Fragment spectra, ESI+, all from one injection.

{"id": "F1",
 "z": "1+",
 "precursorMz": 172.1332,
 "peakList": [[55.055, 73, "C4H7+ (loss of C5H11NO2)"], [56.050, 326, "C3H6N+ (loss of C6H12O2)"], [67.055, 175, "C5H7+ (loss of C4H11NO2)"], [69.070, 184, "C5H9+ (loss of C4H9NO2)"], [72.045, 99, "C3H6NO+ (loss of C6H12O)"], [83.086, 70, "C6H11+ (loss of C3H7NO2)"], [85.029, 111, "C4H5O2+ (loss of C5H13N)"], [89.071, 116], [91.054, 69, "C7H7+ (loss of C2H11NO2)"], [93.070, 81, "C7H9+ (loss of C2H9NO2)"], [95.086, 110, "C7H11+ (loss of C2H7NO2)"], [109.101, 442, "C8H13+ (loss of CH5NO2)"], [113.060, 112, "C6H9O2+ (loss of C3H9N)"], [119.086, 107, "C9H11+ (loss of 2 H2O + NH3)"], [122.019, 186], [132.004, 80], [136.112, 68, "C9H14N+ (loss of 2 H2O)"], [137.096, 131, "C9H13O+ (loss of H2O + NH3)"], [148.977, 160], [150.014, 382], [154.123, 999, "C9H16NO+ (loss of H2O)"], [172.133, 336, "C9H18NO2+ precursor"]]}
Interpretation: Likely formula C9H17NO2 ([M+H]+, ion C9H18NO2+). Eluted at 2.2 min.

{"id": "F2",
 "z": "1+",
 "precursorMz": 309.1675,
 "peakList": [[85.065, 42, "C5H9O+"], [93.070, 33, "C7H9+"], [95.049, 39, "C6H7O+"], [99.044, 78, "C5H7O2+"], [107.086, 34, "C8H11+"], [109.065, 70, "C7H9O+"], [121.101, 32], [123.081, 46], [125.096, 44], [127.076, 29, "C7H11O2+ (loss of C8H15NaO3)"], [127.112, 35, "C8H15O+ (loss of C7H11NaO4)"], [149.096, 34, "C10H13O+ (loss of C5H13NaO4)"], [158.997, 39], [163.112, 47, "C11H15O+ (loss of C4H11NaO4)"], [205.123, 58, "C13H17O2+ (loss of C2H9NaO3)"], [234.086, 109], [247.131, 83, "C13H20NaO3+ (loss of C2H6O2)"], [251.126, 125, "C12H20NaO4+ (loss of C3H6O)"], [267.157, 47, "C13H24NaO4+ (loss of C2H2O)"], [291.121, 77], [291.157, 51, "C15H24NaO4+ (loss of H2O)"], [309.167, 999, "C15H26NaO5+ precursor"]]}
Interpretation: Likely formula C15H26O5 ([M+Na]+, ion C15H26NaO5+). Eluted at 2.2 min.

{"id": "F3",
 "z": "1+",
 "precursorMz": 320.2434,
 "peakList": [[85.065, 58, "C5H9O+"], [97.065, 62, "C6H9O+"], [99.044, 83, "C5H7O2+"], [99.080, 83, "C6H11O+"], [101.060, 52, "C5H9O2+"], [109.065, 73, "C7H9O+"], [111.081, 999, "C7H11O+"], [121.101, 60], [123.081, 62], [125.096, 241], [127.075, 67, "C7H11O2+ (loss of C9H23NO3)"], [139.075, 63, "C8H11O2+ (loss of C8H23NO3)"], [139.112, 68, "C9H15O+ (loss of C7H19NO4)"], [141.091, 137, "C8H13O2+ (loss of C8H21NO3)"], [145.101, 68, "C11H13+ (loss of C5H21NO5)"], [181.123, 88], [203.143, 60, "C14H19O+ (loss of C2H15NO4)"], [221.154, 244, "C14H21O2+ (loss of C2H13NO3)"], [239.164, 381, "C14H23O3+ (loss of C2H11NO2)"], [257.175, 421, "C14H25O4+ (loss of C2H9NO)"], [267.159, 69], [279.120, 55]]}
Interpretation: Likely formula C16H30O5 ([M+NH4]+, ion C16H34NO5+). Eluted at 2.2 min.

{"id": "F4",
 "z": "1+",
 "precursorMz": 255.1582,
 "peakList": [[57.034, 219, "C3H5O+ (loss of C11H18O3)"], [95.050, 145, "C6H7O+ (loss of C8H16O3)"], [97.065, 151, "C6H9O+ (loss of C8H14O3)"], [99.044, 999, "C5H7O2+ (loss of C9H16O2)"], [99.081, 226, "C6H11O+ (loss of C8H12O3)"], [107.086, 159, "C8H11+ (loss of C6H12O4)"], [109.065, 243, "C7H9O+ (loss of C7H14O3)"], [111.081, 875, "C7H11O+ (loss of C7H12O3)"], [127.075, 325, "C7H11O2+ (loss of C7H12O2)"], [135.080, 163, "C9H11O+ (loss of C5H12O3)"], [137.096, 272, "C9H13O+ (loss of C5H10O3)"], [149.096, 172, "C10H13O+ (loss of C4H10O3)"], [155.107, 196, "C9H15O2+ (loss of C5H8O2)"], [161.096, 192, "C11H13O+ (loss of C3H10O3)"], [177.091, 169, "C11H13O2+ (loss of C3H10O2)"], [181.086, 210, "C10H13O3+ (loss of C4H10O)"], [195.100, 513], [219.138, 277, "C14H19O2+ (loss of 2 H2O)"], [232.928, 192], [237.113, 142], [237.149, 561, "C14H21O3+ (loss of H2O)"], [255.157, 454, "C14H23O4+ precursor"]]}
Interpretation: Likely formula C14H22O4 ([M+H]+, ion C14H23O4+). Eluted at 2.2 min.

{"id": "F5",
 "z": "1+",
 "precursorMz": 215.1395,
 "peakList": [[56.050, 113, "C3H6N+ (loss of C7H13NO3)"], [67.055, 63, "C5H7+ (loss of C5H12N2O3)"], [69.070, 61, "C5H9+ (loss of C5H10N2O3)"], [95.086, 71, "C7H11+ (loss of C3H8N2O3)"], [109.101, 210, "C8H13+ (loss of C2H6N2O3)"], [119.086, 46, "C9H11+ (loss of CH8N2O3)"], [137.096, 220, "C9H13O+ (loss of CH6N2O2)"], [154.123, 999, "C9H16NO+ (loss of CH3NO2)"], [172.133, 378, "C9H18NO2+ (loss of HNCO)"]]}
Interpretation: Likely Dethiobiotin, CC1NC(=O)NC1CCCCCC(=O)O (C10H18N2O3, [M+H]+). Eluted at 2.2 min.
Candidates for C10H18N2O3 [M+H]+, with the chance of each: Dethiobiotin, CC1NC(=O)NC1CCCCCC(=O)O 78%; not listed 22%

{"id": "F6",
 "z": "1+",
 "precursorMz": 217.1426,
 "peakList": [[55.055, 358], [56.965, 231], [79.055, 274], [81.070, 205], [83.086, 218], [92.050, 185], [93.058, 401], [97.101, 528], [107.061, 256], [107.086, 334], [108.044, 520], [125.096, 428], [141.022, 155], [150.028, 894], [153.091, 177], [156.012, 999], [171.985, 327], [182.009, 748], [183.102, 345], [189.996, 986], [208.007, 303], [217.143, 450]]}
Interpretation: The ion is C11H21O4+. This scan alone may not settle the call. Some main peaks are unassigned, so the spectrum may be mixed. Eluted at 2.2 min.

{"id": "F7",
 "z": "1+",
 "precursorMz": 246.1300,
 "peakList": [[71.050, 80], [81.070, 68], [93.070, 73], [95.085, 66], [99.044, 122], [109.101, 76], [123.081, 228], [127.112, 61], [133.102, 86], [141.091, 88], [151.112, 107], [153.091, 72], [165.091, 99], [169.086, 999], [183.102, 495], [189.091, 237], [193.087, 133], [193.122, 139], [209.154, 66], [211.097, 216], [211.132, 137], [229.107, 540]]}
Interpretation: Fragments with one fitting formula: 133.102 C10H13+, 109.101 C8H13+, 95.085 C7H11+, 93.070 C7H9+, 81.070 C6H9+. Eluted at 2.2 min.

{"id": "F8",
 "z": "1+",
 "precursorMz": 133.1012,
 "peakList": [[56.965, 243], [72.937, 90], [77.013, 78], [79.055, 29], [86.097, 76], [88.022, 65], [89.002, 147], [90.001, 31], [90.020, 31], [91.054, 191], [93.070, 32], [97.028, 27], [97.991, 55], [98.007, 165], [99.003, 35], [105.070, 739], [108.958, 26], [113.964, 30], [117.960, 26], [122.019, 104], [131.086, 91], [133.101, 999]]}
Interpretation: Neutral losses: C2H4 to 105.070, C3H6 to 91.054. Fragments with one fitting formula: 131.086 C10H11+, 105.070 C8H9+, 91.054 C7H7+. Possible markers: 91.054 (benzyl or tropylium). Eluted at 2.2 min.

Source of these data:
Organism or sample type: Homo sapiens
Mass spectrometer: Q Exactive
Clinical group: healthy
Extract: ethanol-water (9:1)
Method: C18 positive ESI, Q Exactive
Material: vagina
Dataset: Amerindians UrbanizationGradient
Repository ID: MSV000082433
